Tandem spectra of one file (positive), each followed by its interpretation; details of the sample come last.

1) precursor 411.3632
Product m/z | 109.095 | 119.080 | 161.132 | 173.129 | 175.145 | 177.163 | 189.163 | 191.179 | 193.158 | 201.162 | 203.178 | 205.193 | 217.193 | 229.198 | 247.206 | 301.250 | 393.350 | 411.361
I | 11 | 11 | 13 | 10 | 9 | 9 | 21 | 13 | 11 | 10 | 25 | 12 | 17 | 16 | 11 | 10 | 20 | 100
Ion C29H47O+, likely [M+H]+ of C29H46O; structure open. (p = 0.81). tR 319 s.
Candidates for C29H46O [M+H]+, with the chance of each: 29% CC1(C)CCC2CCC3(C)C(=CCC4C5(C)CCC(=O)C(C)(C)C5CCC43C)C2C1; 3% CC1CCC2(C)CCC3(C)C(=CCC4C5(C)CCC(=O)C(C)C5CCC43C)C2C1C; 68% not listed
Peaks: 411.361 = C29H47O+ (precursor); 393.350 = C29H45+ (H2O lost); 301.250 = C21H33O+ (C8H14 lost); 247.206 = C17H27O+ (C12H20 lost); 217.193 = C16H25+ (C13H22O lost); 205.193 = C15H25+; 203.178 = C15H23+; 201.162 = C15H21+; 193.158 = C13H21O+; 191.179 = C14H23+; 189.163 = C14H21+; 177.163 = C13H21+; 161.132 = C12H17+

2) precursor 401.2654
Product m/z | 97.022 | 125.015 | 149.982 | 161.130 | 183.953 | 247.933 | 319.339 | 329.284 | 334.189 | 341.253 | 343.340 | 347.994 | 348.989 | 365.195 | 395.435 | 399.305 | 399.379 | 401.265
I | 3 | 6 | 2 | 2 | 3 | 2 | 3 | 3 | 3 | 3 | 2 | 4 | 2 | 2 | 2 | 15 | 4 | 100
Ion formula probably C23H38NaO4+. This ion alone may not settle the call. tR 310 s.

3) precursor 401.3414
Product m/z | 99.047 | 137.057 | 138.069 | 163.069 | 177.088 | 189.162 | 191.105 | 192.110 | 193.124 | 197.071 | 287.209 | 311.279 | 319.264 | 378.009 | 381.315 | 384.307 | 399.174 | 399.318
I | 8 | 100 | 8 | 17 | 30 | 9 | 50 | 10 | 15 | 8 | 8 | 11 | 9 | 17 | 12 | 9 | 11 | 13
Ion formula probably C27H45O2+. Some main peaks are unassigned, so the spectrum may be mixed. tR 326 s.

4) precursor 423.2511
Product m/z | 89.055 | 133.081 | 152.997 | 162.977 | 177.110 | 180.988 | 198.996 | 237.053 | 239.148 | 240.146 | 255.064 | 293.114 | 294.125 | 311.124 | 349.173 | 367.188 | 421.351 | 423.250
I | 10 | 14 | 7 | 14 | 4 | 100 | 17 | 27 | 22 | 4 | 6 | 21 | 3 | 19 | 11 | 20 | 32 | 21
[M+H]+ of C20H39O7P, probably dibutyl 2-dibutoxyphosphorylbutanedioate, CCCCOC(=O)CC(C(=O)OCCCC)P(=O)(OCCCC)OCCCC. (p = 0.74). tR 297 s.
Candidates for C20H39O7P [M+H]+, with the chance of each: 74% dibutyl 2-dibutoxyphosphorylbutanedioate, CCCCOC(=O)CC(C(=O)OCCCC)P(=O)(OCCCC)OCCCC; 26% not listed
Peaks: 423.250 = C20H40O7P+ (precursor); 367.188 = C16H32O7P+ (C4H8 lost); 349.173 = C16H30O6P+ (C4H10O lost); 311.124 = C12H24O7P+ (C8H16 lost); 293.114 = C12H22O6P+ (C8H18O lost); 255.064 = C8H16O7P+ (C12H24 lost); 237.053 = C8H14O6P+ (C12H26O lost); 180.988 = C4H6O6P+; 177.110 = C8H17O4+; 162.977 = C4H4O5P+

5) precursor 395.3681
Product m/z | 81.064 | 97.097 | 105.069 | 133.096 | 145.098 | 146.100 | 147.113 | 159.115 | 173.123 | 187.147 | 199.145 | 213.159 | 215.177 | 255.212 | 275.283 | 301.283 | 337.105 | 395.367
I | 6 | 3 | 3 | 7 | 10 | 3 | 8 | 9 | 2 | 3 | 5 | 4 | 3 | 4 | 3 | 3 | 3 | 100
Ion formula probably C29H47+. This scan alone may not settle the call. tR 309 s.

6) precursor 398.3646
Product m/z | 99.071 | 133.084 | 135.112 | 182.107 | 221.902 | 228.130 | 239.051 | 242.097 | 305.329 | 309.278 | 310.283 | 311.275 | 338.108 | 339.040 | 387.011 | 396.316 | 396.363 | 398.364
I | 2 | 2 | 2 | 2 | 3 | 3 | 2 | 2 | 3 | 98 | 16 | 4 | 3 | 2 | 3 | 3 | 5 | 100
Ion formula probably C24H48NO3+. (p = 0.53). tR 315 s.
Peaks: 398.364 = C24H48NO3+ (precursor); 309.278 = C20H37O2+ (C4H11NO lost)

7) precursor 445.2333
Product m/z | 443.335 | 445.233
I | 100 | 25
Ion formula probably C20H39NaO7P+. This scan alone may not settle the call. Some main peaks are unassigned, so the spectrum may be mixed. tR 296 s.

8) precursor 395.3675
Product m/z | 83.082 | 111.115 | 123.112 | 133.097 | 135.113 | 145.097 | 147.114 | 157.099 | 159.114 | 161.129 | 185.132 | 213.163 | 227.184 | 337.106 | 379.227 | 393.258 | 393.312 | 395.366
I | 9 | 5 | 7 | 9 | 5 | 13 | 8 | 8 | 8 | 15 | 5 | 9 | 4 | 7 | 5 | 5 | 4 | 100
Ion formula probably C29H47+. tR 310 s.

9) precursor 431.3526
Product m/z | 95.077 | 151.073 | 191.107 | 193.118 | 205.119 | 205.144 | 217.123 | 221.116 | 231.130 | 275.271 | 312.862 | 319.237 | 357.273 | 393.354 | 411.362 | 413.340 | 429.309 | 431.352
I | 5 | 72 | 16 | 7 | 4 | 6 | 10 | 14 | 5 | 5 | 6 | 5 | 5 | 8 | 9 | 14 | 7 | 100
Ion formula probably C28H47O3+. tR 298 s.

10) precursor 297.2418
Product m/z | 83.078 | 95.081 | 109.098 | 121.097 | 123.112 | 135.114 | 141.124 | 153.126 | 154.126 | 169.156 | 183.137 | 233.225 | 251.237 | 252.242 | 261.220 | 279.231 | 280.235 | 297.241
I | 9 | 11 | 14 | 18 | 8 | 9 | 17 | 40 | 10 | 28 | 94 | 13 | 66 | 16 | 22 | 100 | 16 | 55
Ion C18H33O3+, likely [M+H]+ of C18H32O3; structure open. (p = 0.84). tR 284 s.
Peaks: 297.241 = C18H33O3+ (precursor); 279.231 = C18H31O2+ (H2O lost); 261.220 = C18H29O+ (2 H2O lost); 251.237 = C17H31O+ (CH2O2 lost); 233.225 = C17H29+ (CH2O2 + H2O lost); 183.137 = C11H19O2+ (C7H14O lost); 169.156 = C11H21O+ (C7H12O2 lost); 153.126 = C10H17O+ (C8H16O2 lost)

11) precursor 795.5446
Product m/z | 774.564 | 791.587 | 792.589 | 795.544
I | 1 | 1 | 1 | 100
Ion formula probably C39H80NaO14+. This ion alone may not settle the call. tR 291 s.

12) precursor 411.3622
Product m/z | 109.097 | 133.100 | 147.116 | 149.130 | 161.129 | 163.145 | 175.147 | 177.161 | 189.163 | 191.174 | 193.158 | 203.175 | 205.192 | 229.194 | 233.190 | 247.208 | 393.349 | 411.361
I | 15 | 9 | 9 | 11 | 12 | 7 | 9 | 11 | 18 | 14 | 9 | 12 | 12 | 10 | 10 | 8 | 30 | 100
The ion is C29H47O+. tR 319 s.

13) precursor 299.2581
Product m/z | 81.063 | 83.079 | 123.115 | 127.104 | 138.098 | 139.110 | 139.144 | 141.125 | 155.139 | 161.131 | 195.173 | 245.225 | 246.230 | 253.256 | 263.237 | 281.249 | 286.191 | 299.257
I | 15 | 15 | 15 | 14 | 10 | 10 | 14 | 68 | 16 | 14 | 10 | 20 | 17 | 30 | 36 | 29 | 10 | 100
Ion formula probably C18H35O3+. tR 294 s.

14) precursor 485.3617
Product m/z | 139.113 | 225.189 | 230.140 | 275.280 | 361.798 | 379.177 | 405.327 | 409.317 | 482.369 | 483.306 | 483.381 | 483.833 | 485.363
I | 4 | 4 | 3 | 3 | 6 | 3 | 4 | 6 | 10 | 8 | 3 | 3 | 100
Ion formula probably C29H50NaO4+. This ion alone may not settle the call. tR 323 s.

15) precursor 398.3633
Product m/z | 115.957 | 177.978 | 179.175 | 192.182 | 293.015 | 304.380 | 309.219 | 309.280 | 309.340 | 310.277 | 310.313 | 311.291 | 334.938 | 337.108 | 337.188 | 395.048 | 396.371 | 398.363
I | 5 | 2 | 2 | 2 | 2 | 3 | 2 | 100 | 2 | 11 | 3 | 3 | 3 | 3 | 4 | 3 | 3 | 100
Ion formula probably C24H48NO3+. This scan alone may not settle the call. (p = 0.73). tR 316 s.
Peaks: 398.363 = C24H48NO3+ (precursor); 309.280 = C20H37O2+ (C4H11NO lost)

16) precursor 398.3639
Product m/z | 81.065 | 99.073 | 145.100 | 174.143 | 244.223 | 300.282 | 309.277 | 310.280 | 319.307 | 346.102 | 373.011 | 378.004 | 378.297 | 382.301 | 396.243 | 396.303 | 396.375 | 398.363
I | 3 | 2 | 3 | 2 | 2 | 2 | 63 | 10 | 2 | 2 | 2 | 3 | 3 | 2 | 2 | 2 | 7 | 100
Ion formula probably C24H48NO3+. This scan alone may not settle the call. (p = 0.73). tR 314 s.
Peaks: 398.363 = C24H48NO3+ (precursor); 309.277 = C20H37O2+ (C4H11NO lost); 145.100 = C11H13+

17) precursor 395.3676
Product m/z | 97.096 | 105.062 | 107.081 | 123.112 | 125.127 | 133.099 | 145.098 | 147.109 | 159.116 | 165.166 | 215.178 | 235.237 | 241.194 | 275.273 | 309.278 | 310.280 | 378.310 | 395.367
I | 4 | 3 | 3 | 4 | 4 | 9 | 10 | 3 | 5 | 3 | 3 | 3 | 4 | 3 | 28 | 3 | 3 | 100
Ion formula probably C29H47+. This scan alone may not settle the call. tR 313 s.

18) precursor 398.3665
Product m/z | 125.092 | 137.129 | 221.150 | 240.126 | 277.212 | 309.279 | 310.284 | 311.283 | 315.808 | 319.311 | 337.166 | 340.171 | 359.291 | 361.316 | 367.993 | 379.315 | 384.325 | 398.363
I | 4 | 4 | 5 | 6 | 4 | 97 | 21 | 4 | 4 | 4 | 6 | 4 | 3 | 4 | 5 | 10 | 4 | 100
Ion formula probably C24H48NO3+. This scan alone may not settle the call. (p = 0.72). tR 317 s.
Peaks: 398.363 = C24H48NO3+ (precursor); 309.279 = C20H37O2+ (C4H11NO lost)

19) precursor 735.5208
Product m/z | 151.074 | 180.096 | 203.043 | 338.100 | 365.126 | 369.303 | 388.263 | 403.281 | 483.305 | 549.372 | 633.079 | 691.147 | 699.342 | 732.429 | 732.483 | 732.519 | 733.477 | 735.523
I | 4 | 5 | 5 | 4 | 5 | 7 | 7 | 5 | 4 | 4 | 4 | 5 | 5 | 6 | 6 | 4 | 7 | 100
Ion formula probably C37H76NaO12+. This ion alone may not settle the call. tR 307 s.

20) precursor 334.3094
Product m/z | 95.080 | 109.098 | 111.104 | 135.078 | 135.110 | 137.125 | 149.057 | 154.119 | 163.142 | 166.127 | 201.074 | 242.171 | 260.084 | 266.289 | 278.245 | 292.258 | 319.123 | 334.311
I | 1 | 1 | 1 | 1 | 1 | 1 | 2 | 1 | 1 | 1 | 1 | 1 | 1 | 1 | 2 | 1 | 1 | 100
Ion formula probably C22H40NO+. This scan alone may not settle the call. tR 330 s.

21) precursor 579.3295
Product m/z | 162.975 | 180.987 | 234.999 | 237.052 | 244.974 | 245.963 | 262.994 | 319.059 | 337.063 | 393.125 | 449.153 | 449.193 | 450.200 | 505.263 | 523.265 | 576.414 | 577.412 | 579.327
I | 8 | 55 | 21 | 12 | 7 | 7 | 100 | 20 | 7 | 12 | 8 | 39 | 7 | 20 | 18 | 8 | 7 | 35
Ion C28H52O10P+, likely [M+H]+ of C28H51O10P; structure open. This ion alone may not settle the call. (p = 0.76). tR 319 s.
Peaks: 579.327 = C28H52O10P+ (precursor); 523.265 = C24H44O10P+ (C4H8 lost); 449.193 = C20H34O9P+ (C8H18O lost); 393.125 = C16H26O9P+ (C12H26O lost); 234.999 = C7H8O7P+; 180.987 = C4H6O6P+

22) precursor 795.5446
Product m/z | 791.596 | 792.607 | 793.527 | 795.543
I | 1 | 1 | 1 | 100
Ion formula probably C39H80NaO14+. This ion alone may not settle the call. tR 288 s.

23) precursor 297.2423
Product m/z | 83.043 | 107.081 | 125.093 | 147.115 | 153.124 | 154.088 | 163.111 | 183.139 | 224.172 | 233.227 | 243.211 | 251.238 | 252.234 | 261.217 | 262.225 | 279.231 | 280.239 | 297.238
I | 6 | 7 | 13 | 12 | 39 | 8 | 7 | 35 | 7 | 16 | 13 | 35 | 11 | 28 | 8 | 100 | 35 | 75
Ion C18H33O3+, likely [M+H]+ of C18H32O3; structure open. (p = 0.80). tR 285 s.
Peaks: 297.238 = C18H33O3+ (precursor); 279.231 = C18H31O2+ (H2O lost); 251.238 = C17H31O+ (CH2O2 lost); 243.211 = C18H27+ (3 H2O lost); 233.227 = C17H29+ (CH2O2 + H2O lost); 183.139 = C11H19O2+ (C7H14O lost); 163.111 = C11H15O+ (C7H18O2 lost); 147.115 = C11H15+ (C7H18O3 lost)

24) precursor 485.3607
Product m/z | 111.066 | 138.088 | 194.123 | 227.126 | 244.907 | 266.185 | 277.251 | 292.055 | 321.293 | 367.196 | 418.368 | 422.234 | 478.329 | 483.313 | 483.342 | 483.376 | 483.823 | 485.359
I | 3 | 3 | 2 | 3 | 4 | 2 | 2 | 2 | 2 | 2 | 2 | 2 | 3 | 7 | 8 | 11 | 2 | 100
Ion formula probably C29H50NaO4+. This ion alone may not settle the call. tR 321 s.

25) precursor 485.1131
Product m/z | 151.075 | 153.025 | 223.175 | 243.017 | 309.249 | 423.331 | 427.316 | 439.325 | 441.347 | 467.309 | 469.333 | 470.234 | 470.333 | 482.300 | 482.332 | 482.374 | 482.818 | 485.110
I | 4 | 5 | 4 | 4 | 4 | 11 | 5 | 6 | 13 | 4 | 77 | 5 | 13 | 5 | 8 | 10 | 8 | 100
Ion formula probably C23H21F3N2NaO3S+. This ion alone may not settle the call. tR 305 s.

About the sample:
Species: Homo sapiens
Mass spectrometer: maXis
Material: feces
Clinical group: healthy
Data set: DrugMetabolism
Keywords: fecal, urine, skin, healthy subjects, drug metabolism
